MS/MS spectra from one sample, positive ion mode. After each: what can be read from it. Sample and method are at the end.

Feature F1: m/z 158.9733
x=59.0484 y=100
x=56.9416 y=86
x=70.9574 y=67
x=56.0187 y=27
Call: Reads as inorganic or metal-containing ion. Eluted at 25.6 min. CE 20.

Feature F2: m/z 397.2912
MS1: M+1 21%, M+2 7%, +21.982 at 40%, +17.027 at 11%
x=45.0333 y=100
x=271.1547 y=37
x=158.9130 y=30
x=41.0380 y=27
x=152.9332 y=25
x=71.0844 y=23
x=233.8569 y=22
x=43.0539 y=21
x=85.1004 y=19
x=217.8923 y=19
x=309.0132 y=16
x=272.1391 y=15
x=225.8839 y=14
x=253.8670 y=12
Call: Fragments with one fitting formula: 85.1004 C6H13+, 45.0333 C2H5O+, 43.0539 C3H7+, 41.0380 C3H5+. Eluted at 25.5 min. CE 20.

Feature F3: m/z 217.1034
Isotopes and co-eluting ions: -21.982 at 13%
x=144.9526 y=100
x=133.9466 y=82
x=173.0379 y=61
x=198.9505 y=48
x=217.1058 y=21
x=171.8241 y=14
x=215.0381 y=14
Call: Reads as inorganic or metal-containing ion. A better scan would help confirm this. Eluted at 25.6 min. CE 20.

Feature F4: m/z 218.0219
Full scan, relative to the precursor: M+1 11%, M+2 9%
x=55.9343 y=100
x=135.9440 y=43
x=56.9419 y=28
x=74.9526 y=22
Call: Reads as inorganic or metal-containing ion. Eluted at 25.5 min. CE 20.

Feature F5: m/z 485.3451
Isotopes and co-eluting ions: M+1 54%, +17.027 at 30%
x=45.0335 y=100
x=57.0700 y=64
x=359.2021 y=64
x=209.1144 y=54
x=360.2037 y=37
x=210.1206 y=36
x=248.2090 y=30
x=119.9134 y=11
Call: Fragments with one fitting formula: 57.0700 C4H9+, 45.0335 C2H5O+. Eluted at 25.5 min. CE 20.

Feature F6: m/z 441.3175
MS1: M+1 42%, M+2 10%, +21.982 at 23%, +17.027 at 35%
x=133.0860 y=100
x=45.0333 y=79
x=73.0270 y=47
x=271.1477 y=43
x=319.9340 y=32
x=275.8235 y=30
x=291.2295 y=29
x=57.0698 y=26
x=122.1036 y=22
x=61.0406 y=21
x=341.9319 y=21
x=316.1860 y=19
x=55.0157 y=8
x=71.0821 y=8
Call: Fragments with one fitting formula: 133.0860 C6H13O3+, 57.0698 C4H9+, 45.0333 C2H5O+. Commonly read as 133.0860 (polyethylene glycol unit), though other structures fit. Eluted at 25.5 min. CE 20.

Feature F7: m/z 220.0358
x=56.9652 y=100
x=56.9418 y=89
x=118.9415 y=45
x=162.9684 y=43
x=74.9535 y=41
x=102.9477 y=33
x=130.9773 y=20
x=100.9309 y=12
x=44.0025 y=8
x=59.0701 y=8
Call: Reads as inorganic or metal-containing ion. Eluted at 25.5 min. CE 20.

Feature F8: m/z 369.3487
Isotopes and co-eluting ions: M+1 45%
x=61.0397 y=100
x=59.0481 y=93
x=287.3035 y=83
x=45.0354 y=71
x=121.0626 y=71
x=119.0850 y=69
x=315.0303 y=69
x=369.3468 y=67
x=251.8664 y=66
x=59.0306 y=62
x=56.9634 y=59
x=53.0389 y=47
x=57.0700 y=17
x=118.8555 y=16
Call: Fragments with one fitting formula: 119.0850 C9H11+, 57.0700 C4H9+, 53.0389 C4H5+. Eluted at 25.5 min. CE 20.

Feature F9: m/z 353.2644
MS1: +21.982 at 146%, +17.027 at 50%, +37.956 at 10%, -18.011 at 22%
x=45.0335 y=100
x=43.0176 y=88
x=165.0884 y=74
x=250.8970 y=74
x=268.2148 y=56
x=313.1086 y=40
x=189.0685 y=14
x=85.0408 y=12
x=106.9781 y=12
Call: Fragments with one fitting formula: 45.0335 C2H5O+, 43.0176 C2H3O+. Eluted at 25.6 min. CE 20.

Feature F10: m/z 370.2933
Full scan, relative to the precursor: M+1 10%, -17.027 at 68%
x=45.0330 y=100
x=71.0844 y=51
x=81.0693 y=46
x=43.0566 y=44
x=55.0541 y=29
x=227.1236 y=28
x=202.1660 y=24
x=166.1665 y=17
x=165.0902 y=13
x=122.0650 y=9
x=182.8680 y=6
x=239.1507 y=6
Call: Tentative composition C21H40NO4+. Eluted at 25.6 min. CE 20.

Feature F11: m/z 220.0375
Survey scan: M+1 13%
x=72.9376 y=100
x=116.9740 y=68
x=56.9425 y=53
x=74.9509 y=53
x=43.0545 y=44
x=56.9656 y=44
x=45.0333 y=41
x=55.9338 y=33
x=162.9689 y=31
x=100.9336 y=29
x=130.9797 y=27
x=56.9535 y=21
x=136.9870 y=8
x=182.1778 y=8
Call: Reads as inorganic or metal-containing ion. Eluted at 25.6 min. CE 20.

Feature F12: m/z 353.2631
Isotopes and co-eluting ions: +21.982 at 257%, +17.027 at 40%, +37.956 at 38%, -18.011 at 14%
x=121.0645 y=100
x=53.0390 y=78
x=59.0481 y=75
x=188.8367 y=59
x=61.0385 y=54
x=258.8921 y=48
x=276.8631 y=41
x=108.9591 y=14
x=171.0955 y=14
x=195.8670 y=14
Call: Fragments with one fitting formula: 121.0645 C8H9O+, 53.0390 C4H5+. Eluted at 25.6 min. CE 20.

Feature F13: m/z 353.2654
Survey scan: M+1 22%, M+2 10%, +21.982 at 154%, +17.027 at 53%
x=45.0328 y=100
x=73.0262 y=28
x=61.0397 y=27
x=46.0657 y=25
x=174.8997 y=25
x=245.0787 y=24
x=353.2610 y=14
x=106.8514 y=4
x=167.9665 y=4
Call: Tentative composition C21H37O4+. This ion alone may not settle the call. Some main peaks are unassigned, so the spectrum may be mixed. Eluted at 25.5 min. CE 20.

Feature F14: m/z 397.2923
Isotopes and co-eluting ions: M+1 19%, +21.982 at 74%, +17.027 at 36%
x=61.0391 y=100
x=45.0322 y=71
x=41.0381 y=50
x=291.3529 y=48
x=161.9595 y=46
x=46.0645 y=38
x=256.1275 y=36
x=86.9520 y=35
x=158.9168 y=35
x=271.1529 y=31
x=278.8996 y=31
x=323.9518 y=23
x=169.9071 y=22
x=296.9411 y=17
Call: Fragments with one fitting formula: 46.0645 C2H8N+, 41.0381 C3H5+. Eluted at 25.5 min. CE 20.

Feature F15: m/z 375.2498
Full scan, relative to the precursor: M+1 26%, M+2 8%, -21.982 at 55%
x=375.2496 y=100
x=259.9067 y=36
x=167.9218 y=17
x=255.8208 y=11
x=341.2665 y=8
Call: Tentative composition C21H36NaO4+. This ion alone may not settle the call. Eluted at 25.5 min. CE 20.

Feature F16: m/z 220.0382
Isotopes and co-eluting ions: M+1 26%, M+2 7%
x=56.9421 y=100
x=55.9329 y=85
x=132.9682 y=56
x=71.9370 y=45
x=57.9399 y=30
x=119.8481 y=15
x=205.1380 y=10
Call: Reads as inorganic or metal-containing ion. Eluted at 25.6 min. CE 20.

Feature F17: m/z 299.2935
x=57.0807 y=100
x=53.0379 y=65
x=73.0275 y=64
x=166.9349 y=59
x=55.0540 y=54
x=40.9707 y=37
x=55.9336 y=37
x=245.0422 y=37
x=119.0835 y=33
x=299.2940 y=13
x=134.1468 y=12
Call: Fragments with one fitting formula: 55.0540 C4H7+, 53.0379 C4H5+. The spectrum may be mixed. Eluted at 25.6 min. CE 20.

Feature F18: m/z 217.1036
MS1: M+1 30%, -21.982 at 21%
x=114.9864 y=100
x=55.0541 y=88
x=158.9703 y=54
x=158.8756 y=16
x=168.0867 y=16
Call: Reads as inorganic or metal-containing ion. A better scan would help confirm this. Eluted at 25.6 min. CE 20.

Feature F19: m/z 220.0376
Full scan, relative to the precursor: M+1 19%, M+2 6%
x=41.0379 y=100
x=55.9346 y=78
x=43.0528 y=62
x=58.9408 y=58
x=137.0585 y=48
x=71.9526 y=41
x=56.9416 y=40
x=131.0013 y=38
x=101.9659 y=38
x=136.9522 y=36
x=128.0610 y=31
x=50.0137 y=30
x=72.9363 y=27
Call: Reads as inorganic or metal-containing ion. A better scan would help confirm this. Eluted at 25.6 min. CE 20.

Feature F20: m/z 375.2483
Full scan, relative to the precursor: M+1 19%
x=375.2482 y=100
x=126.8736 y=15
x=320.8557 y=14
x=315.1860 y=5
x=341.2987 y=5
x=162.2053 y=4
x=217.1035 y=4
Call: Tentative composition C21H36NaO4+. This ion alone may not settle the call. Eluted at 25.5 min. CE 20.

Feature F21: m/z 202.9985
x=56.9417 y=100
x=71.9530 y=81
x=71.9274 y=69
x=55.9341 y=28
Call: Reads as inorganic or metal-containing ion. Eluted at 25.6 min. CE 20.

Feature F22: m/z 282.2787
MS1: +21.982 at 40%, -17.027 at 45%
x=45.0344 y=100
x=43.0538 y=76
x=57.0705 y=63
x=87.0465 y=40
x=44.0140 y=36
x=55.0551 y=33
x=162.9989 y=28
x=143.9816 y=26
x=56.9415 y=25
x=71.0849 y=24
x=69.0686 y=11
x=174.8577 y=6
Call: Tentative composition C18H36NO+. A better scan would help confirm this. Eluted at 25.5 min. CE 20.

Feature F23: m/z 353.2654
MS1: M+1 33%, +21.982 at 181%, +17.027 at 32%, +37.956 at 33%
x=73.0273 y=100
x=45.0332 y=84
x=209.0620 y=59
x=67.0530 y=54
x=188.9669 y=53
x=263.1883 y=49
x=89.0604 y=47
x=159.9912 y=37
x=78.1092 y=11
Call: Tentative composition C21H37O4+. This ion alone may not settle the call. Eluted at 25.5 min. CE 20.

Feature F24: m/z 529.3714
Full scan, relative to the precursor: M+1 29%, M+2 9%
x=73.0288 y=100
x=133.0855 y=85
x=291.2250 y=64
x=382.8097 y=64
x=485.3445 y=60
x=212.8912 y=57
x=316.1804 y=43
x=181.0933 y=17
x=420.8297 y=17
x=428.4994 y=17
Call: Tentative composition C29H53O8+. Eluted at 25.6 min. CE 20.

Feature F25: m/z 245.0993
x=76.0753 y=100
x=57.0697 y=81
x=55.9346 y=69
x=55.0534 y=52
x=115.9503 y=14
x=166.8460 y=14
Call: Fragments with one fitting formula: 76.0753 C3H10NO+, 57.0697 C4H9+. Eluted at 25.5 min. CE 20.

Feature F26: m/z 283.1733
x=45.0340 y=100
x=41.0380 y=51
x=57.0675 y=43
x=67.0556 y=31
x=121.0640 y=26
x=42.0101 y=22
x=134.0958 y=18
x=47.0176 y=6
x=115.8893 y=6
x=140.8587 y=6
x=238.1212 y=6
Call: Likely formula C12H26O7 ([M+H]+, ion C12H27O7+). A better scan would help confirm this. The spectrum may be mixed. Eluted at 25.6 min. CE 20.
Structure candidates for C12H26O7 [M+H]+, most likely first: Hexaethylene glycol, OCCOCCOCCOCCOCCOCCO, p=0.18 | OCCOCC(CCO)(COCCO)COCCO, p=0.08 | not listed, p=0.74

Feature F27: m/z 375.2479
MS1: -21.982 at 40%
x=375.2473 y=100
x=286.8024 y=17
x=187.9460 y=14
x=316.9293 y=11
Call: Tentative composition C21H36NaO4+. This ion alone may not settle the call. Eluted at 25.5 min. CE 20.

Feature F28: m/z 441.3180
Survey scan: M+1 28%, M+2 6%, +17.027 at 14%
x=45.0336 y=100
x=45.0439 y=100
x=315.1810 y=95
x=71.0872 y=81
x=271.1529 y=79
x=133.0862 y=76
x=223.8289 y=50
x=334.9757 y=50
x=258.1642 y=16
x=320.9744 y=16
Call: Tentative composition C25H45O6+. A better scan would help confirm this. Eluted at 25.5 min. CE 20.

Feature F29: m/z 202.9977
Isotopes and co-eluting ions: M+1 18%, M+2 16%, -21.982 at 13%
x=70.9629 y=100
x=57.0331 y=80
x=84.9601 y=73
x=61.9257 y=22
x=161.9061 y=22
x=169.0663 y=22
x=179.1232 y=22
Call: Reads as inorganic or metal-containing ion. Eluted at 25.6 min. CE 20.

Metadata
Organism or sample type: Homo sapiens
Acquired on: Bruker TIMS tof MS
Material: urine
Extract: FASP residue (concentrate)
This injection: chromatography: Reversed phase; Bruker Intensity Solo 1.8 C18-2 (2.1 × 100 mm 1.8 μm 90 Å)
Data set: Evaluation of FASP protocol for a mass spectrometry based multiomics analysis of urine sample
